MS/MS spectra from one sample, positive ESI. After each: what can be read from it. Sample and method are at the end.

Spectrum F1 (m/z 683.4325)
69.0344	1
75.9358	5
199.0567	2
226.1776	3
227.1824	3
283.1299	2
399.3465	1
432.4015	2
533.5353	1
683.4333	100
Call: The ion is C35H64NaO11+. This ion alone may not settle the call. It comes off at 9.9 min.

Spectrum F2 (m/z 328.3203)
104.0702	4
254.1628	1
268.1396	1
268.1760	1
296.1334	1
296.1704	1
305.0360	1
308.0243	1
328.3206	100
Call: The ion is C20H42NO2+. It comes off at 9.6 min.

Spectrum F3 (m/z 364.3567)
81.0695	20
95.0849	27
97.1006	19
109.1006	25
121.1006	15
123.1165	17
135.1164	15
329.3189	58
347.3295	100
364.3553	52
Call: A weak lead: FA 24:2 amide, C24H45NO, [M+H]+. It comes off at 12.8 min.
Peaks: m/z 81.0695 C6H9+; m/z 95.0849 C7H11+; m/z 97.1006 C7H13+; m/z 109.1006 C8H13+; m/z 121.1006 C9H13+; m/z 123.1165 C9H15+; m/z 135.1164 C10H15+; m/z 329.3189 C24H41+ loss of H2O + NH3; m/z 347.3295 C24H43O+ loss of NH3; m/z 364.3553 precursor

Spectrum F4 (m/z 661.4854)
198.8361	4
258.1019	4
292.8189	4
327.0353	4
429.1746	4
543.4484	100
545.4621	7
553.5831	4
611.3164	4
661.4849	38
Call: The ion is C34H70NaO10+. This ion alone may not settle the call. It comes off at 11.4 min.

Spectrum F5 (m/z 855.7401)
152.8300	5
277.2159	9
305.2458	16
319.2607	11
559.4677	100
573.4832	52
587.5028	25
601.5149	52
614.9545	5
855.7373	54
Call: Best ion formula, uncertain: C53H100NaO6+. It comes off at 12.3 min.
Peaks: m/z 277.2159 C18H29O2+; m/z 305.2458 C20H33O2+; m/z 559.4677 C34H64NaO4+; m/z 573.4832 C35H66NaO4+; m/z 587.5028 C38H67O4+; m/z 601.5149 C37H70NaO4+; m/z 855.7373 precursor

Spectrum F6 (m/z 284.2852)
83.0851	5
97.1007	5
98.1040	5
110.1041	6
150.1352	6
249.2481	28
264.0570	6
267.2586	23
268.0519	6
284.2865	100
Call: Losses from the precursor: NH3 to 267.2586, H2O + NH3 to 249.2481. Low-mass fragments fit 83.0851 C6H11+. It comes off at 10.8 min.

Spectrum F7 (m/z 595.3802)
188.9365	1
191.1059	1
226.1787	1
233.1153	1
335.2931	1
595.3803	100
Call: The ion is C31H56NaO9+. This ion alone may not settle the call. It comes off at 10.0 min.

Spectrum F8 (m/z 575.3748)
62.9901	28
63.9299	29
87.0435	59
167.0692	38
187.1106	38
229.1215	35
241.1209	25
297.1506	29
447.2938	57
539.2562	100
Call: Low-mass fragments fit 87.0435 C4H7O2+. It comes off at 9.8 min.

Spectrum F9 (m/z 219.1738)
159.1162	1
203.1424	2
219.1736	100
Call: The ion is C15H23O+. A better scan would help confirm this. It comes off at 9.8 min.
Peaks: m/z 159.1162 C12H15+ loss of C3H8O; m/z 203.1424 C14H19O+ loss of CH4; m/z 219.1736 precursor

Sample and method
Source given for the study: environmental samples
Mass spectrometer: Q Exactive
Study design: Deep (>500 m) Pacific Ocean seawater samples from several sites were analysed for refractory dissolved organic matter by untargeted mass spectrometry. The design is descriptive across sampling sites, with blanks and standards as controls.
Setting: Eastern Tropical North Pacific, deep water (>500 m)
Material: deep seawater dissolved organic matter
Project: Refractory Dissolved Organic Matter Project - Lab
Keywords: dissolved organic matter
